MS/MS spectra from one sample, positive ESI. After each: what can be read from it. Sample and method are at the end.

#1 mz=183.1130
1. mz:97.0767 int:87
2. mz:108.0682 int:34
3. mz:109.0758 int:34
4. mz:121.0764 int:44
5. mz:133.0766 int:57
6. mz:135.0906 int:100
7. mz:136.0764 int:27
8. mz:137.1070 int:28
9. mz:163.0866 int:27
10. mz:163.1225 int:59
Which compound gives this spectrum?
Ion C9H15N2O2+, likely [M+H]+ of C9H14N2O2; structure open. RT = 0.5 min.
Annotated peaks: 137.1070 = C8H13N2+ loss of CH2O2; 136.0764 = C8H10NO+ loss of CH5NO; 135.0906 = C8H11N2+ loss of CH4O2; 133.0766 = C8H9N2+ loss of CH6O2; 121.0764 = C7H9N2+ loss of C2H6O2; 109.0758 = C6H9N2+ loss of C3H6O2; 108.0682 = C6H8N2+•; 97.0767 = C5H9N2+ loss of C4H6O2

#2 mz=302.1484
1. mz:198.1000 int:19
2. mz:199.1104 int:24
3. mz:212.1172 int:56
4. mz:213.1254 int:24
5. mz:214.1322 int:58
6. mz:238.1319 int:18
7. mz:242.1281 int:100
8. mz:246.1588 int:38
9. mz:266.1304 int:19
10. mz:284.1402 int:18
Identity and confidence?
Ion C16H20N3O3+, likely [M+H]+ of C16H19N3O3; structure open. RT = 2.6 min.
Annotated peaks: 284.1402 = C16H18N3O2+ loss of H2O; 246.1588 = C14H20N3O+ loss of C2O2; 242.1281 = C14H16N3O+ loss of C2H4O2; 238.1319 = C15H16N3+ loss of CH2O2 + H2O; 214.1322 = C13H16N3+ loss of C3H4O3; 212.1172 = C13H14N3+ loss of C3H6O3; 199.1104 = C14H15O+ loss of C2H5N3O2; 198.1000 = C9H14N2O3+•

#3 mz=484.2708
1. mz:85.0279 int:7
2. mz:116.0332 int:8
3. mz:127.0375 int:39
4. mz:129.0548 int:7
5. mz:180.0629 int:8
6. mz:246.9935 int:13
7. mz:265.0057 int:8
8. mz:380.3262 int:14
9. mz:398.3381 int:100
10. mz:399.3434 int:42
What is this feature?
By mass alone: 116.0332 C4H6NO3+, 85.0279 C4H5O2+. RT = 4.0 min

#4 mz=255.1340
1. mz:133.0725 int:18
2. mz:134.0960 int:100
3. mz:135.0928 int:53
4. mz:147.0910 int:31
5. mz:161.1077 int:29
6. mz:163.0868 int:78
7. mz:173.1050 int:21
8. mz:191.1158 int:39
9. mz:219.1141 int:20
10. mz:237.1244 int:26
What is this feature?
Ion C12H19N2O4+, likely [M+H]+ of C12H18N2O4; structure open. RT = 0.9 min.
Annotated peaks: 237.1244 = C12H17N2O3+ loss of H2O; 163.0868 = C9H11N2O+ loss of C3H8O3; 161.1077 = C10H13N2+ loss of C2H6O4; 147.0910 = C9H11N2+ loss of C3H8O4; 134.0960 = C9H12N+ loss of C3H7NO4

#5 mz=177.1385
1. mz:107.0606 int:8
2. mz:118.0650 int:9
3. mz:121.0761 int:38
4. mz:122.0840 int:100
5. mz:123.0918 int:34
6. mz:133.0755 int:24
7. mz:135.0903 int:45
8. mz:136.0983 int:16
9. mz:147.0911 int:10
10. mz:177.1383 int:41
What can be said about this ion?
Ion C11H17N2+, likely [M+H]+ of C11H16N2; structure open. RT = 1.5 min.
Annotated peaks: 177.1383 = C11H17N2+ (precursor); 147.0911 = C9H11N2+ loss of C2H6; 136.0983 = C8H12N2+•; 135.0903 = C8H11N2+ loss of C3H6; 133.0755 = C8H9N2+ loss of C3H8; 123.0918 = C7H11N2+ loss of C4H6; 122.0840 = C7H10N2+•; 121.0761 = C7H9N2+ loss of C4H8; 118.0650 = C8H8N+ loss of C3H9N; 107.0606 = C6H7N2+ loss of C5H10

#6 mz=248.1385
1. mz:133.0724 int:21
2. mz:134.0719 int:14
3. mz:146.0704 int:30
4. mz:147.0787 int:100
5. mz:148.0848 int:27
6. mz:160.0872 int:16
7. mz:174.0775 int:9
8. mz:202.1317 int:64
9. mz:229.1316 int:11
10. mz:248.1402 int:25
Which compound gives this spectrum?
Ion C13H18N3O2+, likely [M+H]+ of C13H17N3O2; structure open. This scan alone may not settle the call. RT = 3.3 min.
Annotated peaks: 248.1402 = C13H18N3O2+ (precursor); 160.0872 = C9H10N3+ loss of C4H8O2; 147.0787 = C8H9N3+•; 146.0704 = C8H8N3+ loss of C5H10O2; 134.0719 = C7H8N3+ loss of C6H10O2

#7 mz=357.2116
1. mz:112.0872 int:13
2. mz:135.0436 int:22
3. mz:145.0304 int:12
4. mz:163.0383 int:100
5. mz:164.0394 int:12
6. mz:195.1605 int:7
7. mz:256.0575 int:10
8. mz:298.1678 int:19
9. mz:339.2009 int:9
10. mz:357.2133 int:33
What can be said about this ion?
Best ion formula, uncertain: C16H29N4O5+. This scan alone may not settle the call. RT = 1.9 min.
Annotated peaks: 357.2133 = C16H29N4O5+ (precursor); 339.2009 = C16H27N4O4+ loss of H2O; 195.1605 = C10H19N4+ loss of C6H10O5; 163.0383 = C9H7O3+ loss of C7H22N4O2; 135.0436 = C8H7O2+; 112.0872 = C5H10N3+

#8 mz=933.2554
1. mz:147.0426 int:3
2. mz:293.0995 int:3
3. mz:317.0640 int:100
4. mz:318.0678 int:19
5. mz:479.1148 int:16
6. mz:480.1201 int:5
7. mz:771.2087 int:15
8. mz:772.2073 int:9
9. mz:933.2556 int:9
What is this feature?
[M]+ of C43H49O23; probably Petunidin-3-coumaroyl rutinoside-5-glucoside, COc1cc(-c2[o+]c3cc(O)cc(OC4OC(CO)C(O)C(O)C4O)c3cc2OC2OC(COC3OC(C)C(OC(=O)C=Cc4ccc(O)cc4)C(O)C3O)C(O)C(O)C2O)cc(O)c1O or a near isomer. RT = 3.8 min.
Structure candidates for C43H49O23 [M]+, most likely first: 0.77 Petunidin-3-coumaroyl rutinoside-5-glucoside, COc1cc(-c2[o+]c3cc(O)cc(OC4OC(CO)C(O)C(O)C4O)c3cc2OC2OC(COC3OC(C)C(OC(=O)C=Cc4ccc(O)cc4)C(O)C3O)C(O)C(O)C2O)cc(O)c1O; 0.05 COc1cc(-c2[o+]c3cc(O)cc(OC4OC(CO)C(O)C(O)C4O)c3cc2OC2OC(COC3OC(C)C(O)C(O)C3O)C(O)C(OC(=O)C=Cc3ccc(O)cc3)C2O)cc(O)c1O; 0.03 COc1cc(-c2[o+]c3cc(O)cc(OC4OC(O)C(O)C(O)C4CO)c3cc2OC2OC(COC3OC(C)C(OC(=O)C=Cc4ccc(O)cc4)C(O)C3O)C(O)C(O)C2O)cc(O)c1O; 0.15 other
Annotated peaks: 933.2556 = C43H49O23+ (precursor); 771.2087 = C37H39O18+ loss of C6H10O5; 317.0640 = C16H13O7+

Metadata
Organism or sample type: Solanum tuberosum
MS platform: maXis
Preparation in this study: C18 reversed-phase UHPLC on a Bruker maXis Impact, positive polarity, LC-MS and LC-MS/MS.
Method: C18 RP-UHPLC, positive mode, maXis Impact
Study: Food potato 2018
Keywords: Food, potato
MassIVE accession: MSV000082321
